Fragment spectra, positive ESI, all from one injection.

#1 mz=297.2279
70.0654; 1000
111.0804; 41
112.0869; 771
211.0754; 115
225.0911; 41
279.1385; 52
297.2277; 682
By mass alone: 70.0654 C4H8N+. Often a marker: 70.0654 (proline immonium); isomers are possible. Candidate ion formulas, none certain: C15H29N4O2+ (67% of fragment height). Retention 138 s.

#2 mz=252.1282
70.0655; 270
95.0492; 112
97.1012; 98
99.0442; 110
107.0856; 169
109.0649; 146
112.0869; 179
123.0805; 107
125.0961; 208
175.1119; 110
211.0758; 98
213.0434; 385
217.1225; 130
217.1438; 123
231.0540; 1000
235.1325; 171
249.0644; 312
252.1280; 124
By mass alone: 107.0856 C8H11+, 97.1012 C7H13+, 70.0655 C4H8N+. Often a marker: 70.0655 (proline immonium); isomers are possible. Retention 138 s.

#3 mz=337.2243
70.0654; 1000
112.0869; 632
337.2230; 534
By mass alone: 70.0654 C4H8N+. Often a marker: 70.0654 (proline immonium); isomers are possible. Candidate ion formulas, none certain: C17H29N4O3+ (77% of fragment height). Retention 140 s.

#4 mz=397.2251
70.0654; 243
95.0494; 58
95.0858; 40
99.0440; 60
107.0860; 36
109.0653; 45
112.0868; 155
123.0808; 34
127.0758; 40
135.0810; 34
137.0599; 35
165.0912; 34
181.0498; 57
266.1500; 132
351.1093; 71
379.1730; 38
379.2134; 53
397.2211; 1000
Losses from the precursor: H2O to 379.2134. By mass alone: 127.0758 C7H11O2+, 109.0653 C7H9O+, 107.0860 C8H11+, 95.0858 C7H11+, 95.0494 C6H7O+, 70.0654 C4H8N+. Often a marker: 70.0654 (proline immonium); isomers are possible. Retention 147 s.

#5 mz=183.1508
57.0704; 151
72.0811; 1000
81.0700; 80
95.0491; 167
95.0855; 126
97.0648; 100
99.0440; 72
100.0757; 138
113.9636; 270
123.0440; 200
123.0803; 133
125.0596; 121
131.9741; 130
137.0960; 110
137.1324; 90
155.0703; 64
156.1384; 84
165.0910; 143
By mass alone: 137.1324 C10H17+, 95.0855 C7H11+, 81.0700 C6H9+, 72.0811 C4H10N+, 57.0704 C4H9+. Retention 176 s.

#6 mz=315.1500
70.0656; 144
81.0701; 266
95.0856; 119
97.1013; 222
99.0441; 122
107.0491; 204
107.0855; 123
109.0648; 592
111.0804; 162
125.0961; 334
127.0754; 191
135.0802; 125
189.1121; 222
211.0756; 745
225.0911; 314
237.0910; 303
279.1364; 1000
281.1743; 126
By mass alone: 107.0855 C8H11+, 97.1013 C7H13+, 95.0856 C7H11+, 81.0701 C6H9+, 70.0656 C4H8N+. Retention 185 s.

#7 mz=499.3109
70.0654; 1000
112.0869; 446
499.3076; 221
By mass alone: 70.0654 C4H8N+. Often a marker: 70.0654 (proline immonium); isomers are possible. Candidate ion formulas, none certain: C24H43N4O7+ (97% of fragment height). Retention 190 s.

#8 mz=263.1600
71.0494; 489 "C4H7O+"
81.0700; 356 "C6H9+"
93.0698; 335 "C7H9+"
95.0492; 307 "C6H7O+"
95.0855; 504 "C7H11+"
97.0284; 348 "C5H5O2+"
99.0441; 1000 "C5H7O2+"
105.0700; 284 "C8H9+"
107.0855; 403 "C8H11+"
109.0648; 369 "C7H9O+"
125.0961; 430
127.1117; 307 "C8H15O+"
133.1010; 433
135.0804; 426
147.1170; 380 "C11H15+"
155.1067; 285 "C9H15O2+"
245.1558; 311
263.1634; 726 "precursor"
Best ion formula, uncertain: C14H24NaO3+. This ion alone may not settle the call. (p = 0.57). Retention 205 s.

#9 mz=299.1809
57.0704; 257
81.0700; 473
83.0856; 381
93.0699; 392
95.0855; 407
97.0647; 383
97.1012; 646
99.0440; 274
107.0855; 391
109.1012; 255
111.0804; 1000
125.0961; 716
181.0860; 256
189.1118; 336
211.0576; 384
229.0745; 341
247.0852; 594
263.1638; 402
By mass alone: 109.1012 C8H13+, 107.0855 C8H11+, 97.1012 C7H13+, 95.0855 C7H11+, 93.0699 C7H9+, 83.0856 C6H11+, 81.0700 C6H9+, 57.0704 C4H9+. Retention 205 s.

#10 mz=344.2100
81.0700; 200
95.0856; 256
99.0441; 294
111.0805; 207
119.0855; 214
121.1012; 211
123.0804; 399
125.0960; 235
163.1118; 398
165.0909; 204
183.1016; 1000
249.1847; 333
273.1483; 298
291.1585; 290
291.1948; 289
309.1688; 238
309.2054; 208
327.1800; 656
By mass alone: 119.0855 C9H11+, 95.0856 C7H11+, 81.0700 C6H9+. Retention 208 s.

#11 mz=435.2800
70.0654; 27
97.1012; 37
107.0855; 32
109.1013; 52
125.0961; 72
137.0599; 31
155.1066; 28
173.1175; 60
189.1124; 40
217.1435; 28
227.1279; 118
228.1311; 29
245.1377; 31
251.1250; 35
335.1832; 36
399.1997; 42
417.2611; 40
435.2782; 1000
By mass alone: 173.1175 C9H17O3+, 109.1013 C8H13+, 107.0855 C8H11+, 97.1012 C7H13+, 70.0654 C4H8N+. Often a marker: 70.0654 (proline immonium); isomers are possible. Retention 215 s.

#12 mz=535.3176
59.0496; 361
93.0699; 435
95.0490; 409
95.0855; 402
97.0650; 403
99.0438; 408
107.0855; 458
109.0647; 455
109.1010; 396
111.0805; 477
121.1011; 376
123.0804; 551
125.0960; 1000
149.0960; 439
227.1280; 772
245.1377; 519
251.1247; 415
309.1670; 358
By mass alone: 109.1010 C8H13+, 107.0855 C8H11+, 97.0650 C6H9O+, 95.0855 C7H11+, 93.0699 C7H9+, 59.0496 C3H7O+. Retention 222 s.

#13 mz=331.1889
67.0546; 102 "C5H7+"
81.0700; 323 "C6H9+"
83.0857; 96 "C6H11+"
85.1013; 101 "C6H13+"
93.0699; 131 "C7H9+"
95.0855; 263 "C7H11+"
107.0857; 130 "C8H11+"
109.1012; 132 "C8H13+"
113.0961; 140 "C7H13O+"
121.1010; 187
125.0961; 96
159.1169; 152 "C12H15+"
203.1067; 1000 "C13H15O2+"
277.2159; 173
285.1842; 91 "C19H25O2+ loss of CH2O2"
295.2288; 165
313.2156; 128
331.1895; 960 "precursor"
[M+H]+ of C20H26O4; best candidate, uncertain: 15-Hydroxy-7-oxodehydroabietic acid, CC(C)(O)c1ccc2c(c1)C(=O)CC1C(C)(C(=O)O)CCCC21C. Class: Prenol lipids. (p = 0.57). Retention 240 s.
Candidates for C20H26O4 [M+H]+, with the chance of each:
- 15-Hydroxy-7-oxodehydroabietic acid, CC(C)(O)c1ccc2c(c1)C(=O)CC1C(C)(C(=O)O)CCCC21C: 0.57
- not listed: 0.43

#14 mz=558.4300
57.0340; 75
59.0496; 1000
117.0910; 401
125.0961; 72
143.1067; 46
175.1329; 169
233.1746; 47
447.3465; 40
By mass alone: 59.0496 C3H7O+, 57.0340 C3H5O+. Retention 248 s.

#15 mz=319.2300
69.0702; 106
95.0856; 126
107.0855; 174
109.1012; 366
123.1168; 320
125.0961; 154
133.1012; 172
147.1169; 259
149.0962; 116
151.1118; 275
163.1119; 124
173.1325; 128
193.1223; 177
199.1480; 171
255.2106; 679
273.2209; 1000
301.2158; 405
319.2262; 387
By mass alone: 109.1012 C8H13+, 107.0855 C8H11+, 95.0856 C7H11+, 69.0702 C5H9+. Retention 263 s.

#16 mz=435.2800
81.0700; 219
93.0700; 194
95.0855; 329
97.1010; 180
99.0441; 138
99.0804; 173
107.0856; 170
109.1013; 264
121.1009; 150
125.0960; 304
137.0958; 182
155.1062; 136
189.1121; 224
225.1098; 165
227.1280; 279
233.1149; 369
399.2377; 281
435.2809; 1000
By mass alone: 109.1013 C8H13+, 107.0856 C8H11+, 97.1010 C7H13+, 95.0855 C7H11+, 93.0700 C7H9+, 81.0700 C6H9+. Retention 275 s.

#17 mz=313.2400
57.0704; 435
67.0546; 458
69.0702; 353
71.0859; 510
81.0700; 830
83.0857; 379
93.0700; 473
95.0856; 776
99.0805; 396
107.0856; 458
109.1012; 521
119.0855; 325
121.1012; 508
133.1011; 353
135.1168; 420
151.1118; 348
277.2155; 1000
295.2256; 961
By mass alone: 135.1168 C10H15+, 109.1012 C8H13+, 107.0856 C8H11+, 95.0856 C7H11+, 93.0700 C7H9+, 83.0857 C6H11+, 81.0700 C6H9+, 71.0859 C5H11+, 69.0702 C5H9+, 67.0546 C5H7+, 57.0704 C4H9+. Retention 288 s.

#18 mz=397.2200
67.0546; 51 "C5H7+"
81.0701; 80 "C6H9+"
93.0700; 68 "C7H9+"
95.0855; 84 "C7H11+"
97.1013; 60 "C7H13+"
99.0441; 108 "C5H7O2+"
107.0856; 79 "C8H11+"
109.1012; 80 "C8H13+"
119.0856; 172 "C9H11+"
121.1010; 52
123.0804; 55
125.0960; 80
127.1117; 61 "C8H15O+"
133.1013; 55
135.1168; 51 "C10H15+"
197.0785; 80 "C8H14NaO4+"
209.1176; 102 "C12H17O3+"
397.2196; 1000 "precursor"
Best ion formula, uncertain: C19H34NaO7+. (p = 0.52). Retention 293 s.

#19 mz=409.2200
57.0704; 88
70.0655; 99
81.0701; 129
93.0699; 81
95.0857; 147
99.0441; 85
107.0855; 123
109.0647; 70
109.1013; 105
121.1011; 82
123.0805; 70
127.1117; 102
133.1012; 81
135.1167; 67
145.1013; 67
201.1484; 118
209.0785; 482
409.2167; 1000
By mass alone: 145.1013 C11H13+, 135.1167 C10H15+, 109.1013 C8H13+, 107.0855 C8H11+, 95.0857 C7H11+, 93.0699 C7H9+, 81.0701 C6H9+, 70.0655 C4H8N+, 57.0704 C4H9+. Often a marker: 70.0655 (proline immonium); isomers are possible. Retention 295 s.

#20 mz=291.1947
71.0859; 131 "C5H11+"
81.0701; 87 "C6H9+"
93.0699; 132 "C7H9+"
95.0856; 105 "C7H11+"
99.0805; 89 "C6H11O+"
107.0492; 97 "C7H7O+"
107.0856; 99 "C8H11+"
122.0965; 112
135.0805; 120
151.1119; 1000 "C10H15O+"
175.1118; 84 "C12H15O+"
177.1273; 114 "C12H17O+"
178.0864; 116
187.1118; 99 "C13H15O+"
248.2370; 97
273.1851; 134 "C18H25O2+ loss of H2O"
274.1794; 87
291.1947; 569 "precursor"
Tentatively the lipid FA 18:4;O2 (C18H28O4, [M+H-H2O]+). (p = 0.51). Retention 300 s.

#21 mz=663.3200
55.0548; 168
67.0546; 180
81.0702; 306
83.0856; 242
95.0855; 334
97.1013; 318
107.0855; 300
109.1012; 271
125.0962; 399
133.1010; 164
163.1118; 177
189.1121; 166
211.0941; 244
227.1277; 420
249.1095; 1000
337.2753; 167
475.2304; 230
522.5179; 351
By mass alone: 109.1012 C8H13+, 107.0855 C8H11+, 97.1013 C7H13+, 95.0855 C7H11+, 83.0856 C6H11+, 81.0702 C6H9+, 67.0546 C5H7+, 55.0548 C4H7+. Retention 302 s.

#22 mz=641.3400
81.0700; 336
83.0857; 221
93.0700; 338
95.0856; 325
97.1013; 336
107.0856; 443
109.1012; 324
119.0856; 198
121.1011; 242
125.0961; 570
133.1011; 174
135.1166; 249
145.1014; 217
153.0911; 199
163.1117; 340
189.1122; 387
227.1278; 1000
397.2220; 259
By mass alone: 145.1014 C11H13+, 135.1166 C10H15+, 119.0856 C9H11+, 109.1012 C8H13+, 107.0856 C8H11+, 97.1013 C7H13+, 95.0856 C7H11+, 93.0700 C7H9+, 83.0857 C6H11+, 81.0700 C6H9+. Retention 302 s.

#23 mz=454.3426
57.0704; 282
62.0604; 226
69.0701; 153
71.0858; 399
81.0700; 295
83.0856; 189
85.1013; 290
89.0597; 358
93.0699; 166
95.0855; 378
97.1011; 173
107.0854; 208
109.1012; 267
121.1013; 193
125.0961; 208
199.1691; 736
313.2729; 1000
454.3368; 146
By mass alone: 109.1012 C8H13+, 107.0854 C8H11+, 97.1011 C7H13+, 95.0855 C7H11+, 93.0699 C7H9+, 89.0597 C4H9O2+, 85.1013 C6H13+, 83.0856 C6H11+, 81.0700 C6H9+, 71.0858 C5H11+, 69.0701 C5H9+, 62.0604 C2H8NO+, 57.0704 C4H9+. Often a marker: 89.0597 (polyethylene glycol unit); isomers are possible. Candidate ion formulas, none certain: C28H44N3O2+ (97% of fragment height). Retention 305 s.

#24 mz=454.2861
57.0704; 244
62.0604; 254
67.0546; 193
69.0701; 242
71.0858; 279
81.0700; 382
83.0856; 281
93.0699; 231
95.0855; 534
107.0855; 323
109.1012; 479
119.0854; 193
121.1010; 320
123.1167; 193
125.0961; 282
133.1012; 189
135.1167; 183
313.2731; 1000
By mass alone: 135.1167 C10H15+, 123.1167 C9H15+, 119.0854 C9H11+, 109.1012 C8H13+, 107.0855 C8H11+, 95.0855 C7H11+, 93.0699 C7H9+, 83.0856 C6H11+, 81.0700 C6H9+, 71.0858 C5H11+, 69.0701 C5H9+, 67.0546 C5H7+, 62.0604 C2H8NO+, 57.0704 C4H9+. Retention 308 s.

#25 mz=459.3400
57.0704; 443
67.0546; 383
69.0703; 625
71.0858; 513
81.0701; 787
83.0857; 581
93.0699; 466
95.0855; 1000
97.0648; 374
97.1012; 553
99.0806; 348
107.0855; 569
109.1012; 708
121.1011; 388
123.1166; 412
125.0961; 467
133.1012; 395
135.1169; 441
By mass alone: 135.1169 C10H15+, 123.1166 C9H15+, 109.1012 C8H13+, 107.0855 C8H11+, 99.0806 C6H11O+, 97.1012 C7H13+, 95.0855 C7H11+, 93.0699 C7H9+, 83.0857 C6H11+, 81.0701 C6H9+, 71.0858 C5H11+, 69.0703 C5H9+, 67.0546 C5H7+, 57.0704 C4H9+. Candidate ion formulas, none certain: C24H47N2O6+ (100% of fragment height). Retention 310 s.

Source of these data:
Organism or sample type: Homo sapiens
Instrument: Q Exactive
This injection: method: C18 positive ESI, Q Exactive; clinical group: healthy; extract: ethanol-water (9:1); material: anal region
Dataset: Amerindians UrbanizationGradient
